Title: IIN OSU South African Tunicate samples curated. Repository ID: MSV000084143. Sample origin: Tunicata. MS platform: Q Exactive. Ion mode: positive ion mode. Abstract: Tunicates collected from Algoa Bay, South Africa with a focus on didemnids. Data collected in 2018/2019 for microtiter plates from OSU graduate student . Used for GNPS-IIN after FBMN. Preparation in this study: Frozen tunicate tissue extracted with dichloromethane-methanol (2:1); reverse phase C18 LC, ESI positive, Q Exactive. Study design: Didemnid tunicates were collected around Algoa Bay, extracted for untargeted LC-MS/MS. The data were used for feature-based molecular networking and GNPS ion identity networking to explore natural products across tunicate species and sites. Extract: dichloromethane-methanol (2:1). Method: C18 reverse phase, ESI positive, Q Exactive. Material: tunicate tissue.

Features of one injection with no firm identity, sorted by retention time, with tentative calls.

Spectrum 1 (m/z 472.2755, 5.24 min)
81.070:5% (C6H9+); 83.086:8% (C6H11+); 99.080:7% (C6H11O+); 103.039:100% (C4H7O3+); 123.117:17% (C9H15+); 155.143:66% (C10H19O+); 173.154:15% (C10H21O2+); 185.154:68% (C11H21O2+); 203.164:11% (C11H23O3+); 215.165:16% (C12H23O3+)
Interpretation: C20H42NO11+; most likely C20H38O11 as [M+NH4]+. No structure assigned.

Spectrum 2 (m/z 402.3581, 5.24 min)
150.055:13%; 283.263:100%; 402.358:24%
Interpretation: Candidate ion formulas, none certain: C23H48NO4+ (85% of fragment height).

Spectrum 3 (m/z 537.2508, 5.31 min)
103.039:5% (C4H7O3+); 185.154:5% (C11H21O2+); 215.053:8% (C7H12NaO6+); 245.063:8% (C8H14NaO7+); 275.073:7% (C9H16NaO8+); 305.084:4% (C10H18NaO9+); 327.177:22% (C15H28NaO6+); 357.189:5% (C16H30NaO7+ (C6H12O6 lost)); 387.200:6%; 417.210:15% (C18H34NaO9+ (C4H8O4 lost)); 447.221:18%; 477.229:15% (C20H38NaO11+ (C2H4O2 lost)); 507.241:26% (C21H40NaO12+ (CH2O lost)); 537.252:100% (C22H42NaO13+ (precursor))
Interpretation: Best ion formula, uncertain: C22H42NaO13+.

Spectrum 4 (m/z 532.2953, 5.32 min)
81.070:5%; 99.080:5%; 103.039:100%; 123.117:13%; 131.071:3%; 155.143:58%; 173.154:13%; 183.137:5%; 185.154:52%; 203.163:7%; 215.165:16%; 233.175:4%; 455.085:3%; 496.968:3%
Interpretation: By mass alone: 173.154 C10H21O2+, 155.143 C10H19O+, 123.117 C9H15+, 103.039 C4H7O3+, 99.080 C6H11O+. Candidate ion formulas, none certain: C26H46NO8S+ (81% of fragment height).

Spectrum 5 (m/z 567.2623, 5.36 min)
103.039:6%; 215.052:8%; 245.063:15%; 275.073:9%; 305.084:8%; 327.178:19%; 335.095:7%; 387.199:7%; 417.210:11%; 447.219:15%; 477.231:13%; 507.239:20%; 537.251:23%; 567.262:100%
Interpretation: Neutral losses: CH2O to 537.251, C2H4O2 to 507.239, C6H12O6 to 387.199. By mass alone: 103.039 C4H7O3+.

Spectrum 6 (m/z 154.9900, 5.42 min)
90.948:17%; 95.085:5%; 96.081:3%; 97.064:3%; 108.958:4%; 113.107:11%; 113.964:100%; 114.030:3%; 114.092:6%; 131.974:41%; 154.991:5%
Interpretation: Probably not a sample metabolite as such: iron adduct ion, FeC4H7N2O+.

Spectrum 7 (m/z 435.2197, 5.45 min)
90.977:4%; 111.117:7% (C8H15+); 220.934:3%; 225.146:6% (C11H22NaO3+); 255.157:2% (C12H24NaO4+ (C6H12O6 lost)); 263.073:2% (C8H16NaO8+ (C10H20O2 lost)); 285.167:4% (C13H26NaO5+ (C5H10O5 lost)); 288.921:2%; 315.178:6% (C14H28NaO6+ (C4H8O4 lost)); 345.188:10% (C15H30NaO7+ (C3H6O3 lost)); 375.199:16% (C16H32NaO8+ (C2H4O2 lost)); 405.209:18% (C17H34NaO9+ (CH2O lost)); 407.380:1%; 435.220:100% (C18H36NaO10+ (precursor))
Interpretation: C18H36NaO10+; most likely C18H36O10 as [M+Na]+. No structure assigned.

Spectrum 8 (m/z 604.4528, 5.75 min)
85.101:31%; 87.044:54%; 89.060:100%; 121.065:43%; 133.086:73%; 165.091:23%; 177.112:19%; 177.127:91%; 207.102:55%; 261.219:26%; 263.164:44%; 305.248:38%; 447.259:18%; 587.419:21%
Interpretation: By mass alone: 133.086 C6H13O3+, 121.065 C8H9O+, 89.060 C4H9O2+, 87.044 C4H7O2+, 85.101 C6H13+.

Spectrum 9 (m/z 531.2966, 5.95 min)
87.044:68% (C4H7O2+); 89.060:3%; 121.065:80% (C8H9O+); 161.096:3%; 163.076:8% (C10H11O2+); 177.127:82% (C12H17O+); 207.101:100% (C12H15O3+); 219.138:3%; 263.165:24% (C16H23O3+)
Interpretation: Likely Cc1cc(CCC(=O)OCCOCCOCCOC(=O)CCc2cc(C)c(O)c(C(C)(C)C)c2)ccc1O (C30H42O8, [M+H]+). Class: Benzene and substituted derivatives.
Chance of each structure for C30H42O8 [M+H]+: Cc1cc(CCC(=O)OCCOCCOCCOC(=O)CCc2cc(C)c(O)c(C(C)(C)C)c2)ccc1O (72%) | other (28%)

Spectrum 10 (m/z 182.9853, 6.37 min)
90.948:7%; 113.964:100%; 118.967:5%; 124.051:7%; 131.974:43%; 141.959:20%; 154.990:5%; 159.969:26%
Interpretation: Likely inorganic or metal-containing ion.

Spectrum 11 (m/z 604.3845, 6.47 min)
87.044:35% (C4H7O2+); 121.065:15% (C8H9O+); 163.076:11% (C10H11O2+); 177.127:100% (C12H17O+); 207.101:64% (C12H15O3+); 219.137:6% (C14H19O2+); 263.164:68% (C16H23O3+); 475.235:3%
Interpretation: Likely Cc1cc(CCC(=O)OCCOCCOCCOC(=O)CCc2cc(C)c(O)c(C(C)(C)C)c2)cc(C(C)(C)C)c1O (C34H50O8, [M+NH4]+). Class: Benzene and substituted derivatives.
Chance of each structure for C34H50O8 [M+NH4]+: Cc1cc(CCC(=O)OCCOCCOCCOC(=O)CCc2cc(C)c(O)c(C(C)(C)C)c2)cc(C(C)(C)C)c1O (85%) | other (15%)

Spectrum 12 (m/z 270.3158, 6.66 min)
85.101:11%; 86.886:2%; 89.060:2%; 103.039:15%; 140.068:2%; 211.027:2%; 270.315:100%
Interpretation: The ion is C18H40N+.

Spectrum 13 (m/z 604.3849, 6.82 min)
87.044:34% (C4H7O2+); 121.064:13% (C8H9O+); 163.075:11% (C10H11O2+); 177.127:100% (C12H17O+); 207.102:55% (C12H15O3+); 219.138:7% (C14H19O2+); 263.164:66% (C16H23O3+)
Interpretation: Likely Cc1cc(CCC(=O)OCCOCCOCCOC(=O)CCc2cc(C)c(O)c(C(C)(C)C)c2)cc(C(C)(C)C)c1O (C34H50O8, [M+NH4]+).
Chance of each structure for C34H50O8 [M+NH4]+: Cc1cc(CCC(=O)OCCOCCOCCOC(=O)CCc2cc(C)c(O)c(C(C)(C)C)c2)cc(C(C)(C)C)c1O (85%) | other (15%)

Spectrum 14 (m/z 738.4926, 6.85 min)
85.101:17% (C6H13+); 89.060:22%; 121.065:41% (C8H9O+); 125.000:100% (C2H6O4P+); 133.086:11%; 165.091:17% (C10H13O2+); 169.026:42% (C4H10O5P+); 213.052:11% (C6H14O6P+); 247.206:30% (C17H27O+); 257.077:12%; 291.232:20% (C19H31O2+); 483.199:27% (C20H36O11P+); 609.340:98% (C29H54O11P+ (C8H19N lost)); 721.466:26% (C37H70O11P+ (NH3 lost))
Interpretation: C37H73NO11P+; most likely C37H69O11P as [M+NH4]+. No structure assigned.

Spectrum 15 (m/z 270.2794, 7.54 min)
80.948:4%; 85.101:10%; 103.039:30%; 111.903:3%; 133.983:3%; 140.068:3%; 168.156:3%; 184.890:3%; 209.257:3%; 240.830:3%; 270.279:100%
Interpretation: By mass alone: 85.101 C6H13+.

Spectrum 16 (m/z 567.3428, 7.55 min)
146.982:6% (C2H5NaO4P+); 375.251:88% (C21H36NaO4+ (C8H17O3P lost)); 455.217:100% (C21H37NaO7P+ (C8H16 lost)); 567.343:98% (C29H53NaO7P+ (precursor))
Interpretation: C29H53NaO7P+; most likely C29H53O7P as [M+Na]+. No structure assigned. Another ion of the same compound would help confirm this.

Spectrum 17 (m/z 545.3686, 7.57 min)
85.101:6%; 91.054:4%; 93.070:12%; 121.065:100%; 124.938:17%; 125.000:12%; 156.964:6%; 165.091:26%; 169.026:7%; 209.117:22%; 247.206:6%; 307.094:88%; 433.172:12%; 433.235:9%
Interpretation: By mass alone: 165.091 C10H13O2+, 121.065 C8H9O+, 93.070 C7H9+, 85.101 C6H13+.

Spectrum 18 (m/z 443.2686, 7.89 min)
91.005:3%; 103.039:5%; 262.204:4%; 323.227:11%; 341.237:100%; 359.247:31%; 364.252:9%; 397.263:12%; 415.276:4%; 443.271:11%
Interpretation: Neutral losses: CH2O2 to 397.263. Candidate ion formulas, none certain: C21H39N4O4S+ (94% of fragment height).

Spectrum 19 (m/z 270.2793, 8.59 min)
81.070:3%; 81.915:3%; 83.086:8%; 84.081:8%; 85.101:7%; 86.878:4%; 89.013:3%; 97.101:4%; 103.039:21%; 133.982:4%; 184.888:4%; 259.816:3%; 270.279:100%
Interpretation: Best ion formula, uncertain: C17H36NO+.

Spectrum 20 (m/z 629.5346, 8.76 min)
91.057:2%; 249.194:18% (C13H26N2NaO+); 292.200:68% (C14H27N3NaO2+); 355.071:2%; 569.502:10% (C35H66N2NaO2+ (CH4N2O lost)); 629.534:100% (C36H70N4NaO3+ (precursor))
Interpretation: Best ion formula, uncertain: C36H70N4NaO3+.

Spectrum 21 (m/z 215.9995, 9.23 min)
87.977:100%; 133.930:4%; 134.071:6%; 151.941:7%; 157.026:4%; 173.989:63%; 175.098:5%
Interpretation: Neutral losses: C2H2O to 173.989.

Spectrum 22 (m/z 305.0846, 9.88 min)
103.039:11% (C4H7O3+); 108.052:3%; 165.105:3%; 185.042:3% (C6H10NaO5+ (C4H8O4 lost)); 188.175:3%; 215.053:17% (C7H12NaO6+ (C3H6O3 lost)); 220.240:3%; 245.063:26% (C8H14NaO7+ (C2H4O2 lost)); 256.917:3%; 275.074:23% (C9H16NaO8+ (CH2O lost)); 305.085:100% (C10H18NaO9+ (precursor))
Interpretation: Best ion formula, uncertain: C10H18NaO9+.

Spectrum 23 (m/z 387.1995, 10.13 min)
87.044:6% (C4H7O2+); 104.069:3%; 140.983:3%; 185.154:7% (C11H21O2+); 207.102:5% (C12H15O3+ (C5H17NaO5 lost)); 208.106:7%; 264.168:3%; 297.166:8% (C14H26NaO5+ (C3H6O3 lost)); 327.178:43% (C15H28NaO6+ (C2H4O2 lost)); 357.190:22% (C16H30NaO7+ (CH2O lost)); 387.200:100% (C17H32NaO8+ (precursor))
Interpretation: Best ion formula, uncertain: C17H32NaO8+.

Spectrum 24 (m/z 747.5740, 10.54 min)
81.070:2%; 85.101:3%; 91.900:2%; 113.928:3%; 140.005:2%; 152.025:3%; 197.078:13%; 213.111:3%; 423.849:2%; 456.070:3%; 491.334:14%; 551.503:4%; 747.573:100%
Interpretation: By mass alone: 85.101 C6H13+, 81.070 C6H9+. Candidate ion formulas, none certain: C43H80NaO8+ (67% of fragment height).

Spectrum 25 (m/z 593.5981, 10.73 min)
309.327:29% (C20H41N2+); 310.311:100% (C20H40NO+); 327.337:20% (C20H43N2O+); 593.598:9% (C38H77N2O2+ (precursor))
Interpretation: Likely CCCCCCCCCCCCCCCCCC(=O)NCCNC(=O)CCCCCCCCCCCCCCCCC or a close isomer (C38H76N2O2, [M+H]+). Class: Fatty Acyls.
Chance of each structure for C38H76N2O2 [M+H]+: CCCCCCCCCCCCCCCCCC(=O)NCCNC(=O)CCCCCCCCCCCCCCCCC (75%) | other (25%)

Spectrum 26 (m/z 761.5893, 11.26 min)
81.070:2% (C6H9+); 83.085:2% (C6H11+); 95.085:3% (C7H11+); 97.101:4% (C7H13+); 109.101:1% (C8H13+); 125.096:3% (C8H13O+); 189.112:2% (C9H17O4+); 211.094:14% (C9H16NaO4+); 227.128:4% (C12H19O4+); 249.110:2% (C12H18NaO4+); 505.349:14% (C28H50NaO6+); 551.503:2%; 573.484:2% (C35H66NaO4+ (C9H16O4 lost)); 761.590:100% (C44H82NaO8+ (precursor))
Interpretation: Best ion formula, uncertain: C44H82NaO8+.

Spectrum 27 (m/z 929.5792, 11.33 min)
459.216:3%; 475.213:11%; 476.222:5% (C32H30NO3+); 535.232:4%; 548.239:4%; 549.250:35% (C33H33N4O4+); 591.260:71% (C35H35N4O5+); 607.251:5%; 608.263:47% (C37H38NO7+); 609.270:62% (C35H37N4O6+); 650.273:9%; 651.281:100% (C37H39N4O7+); 929.571:19% (C57H77N4O7+ (precursor))
Interpretation: C57H77N4O7+; most likely C57H76N4O7 as [M+H]+. No structure assigned.

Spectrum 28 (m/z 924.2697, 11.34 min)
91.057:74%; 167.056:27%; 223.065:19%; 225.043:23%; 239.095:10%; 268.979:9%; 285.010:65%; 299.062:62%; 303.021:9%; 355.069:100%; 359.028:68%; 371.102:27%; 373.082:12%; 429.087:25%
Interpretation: Likely siloxane background ion.

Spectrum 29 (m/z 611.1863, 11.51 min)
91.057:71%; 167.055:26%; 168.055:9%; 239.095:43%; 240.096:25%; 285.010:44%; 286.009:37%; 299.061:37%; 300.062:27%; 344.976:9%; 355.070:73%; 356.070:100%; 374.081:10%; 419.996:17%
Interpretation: By mass alone: 168.055 C10H6N3+.
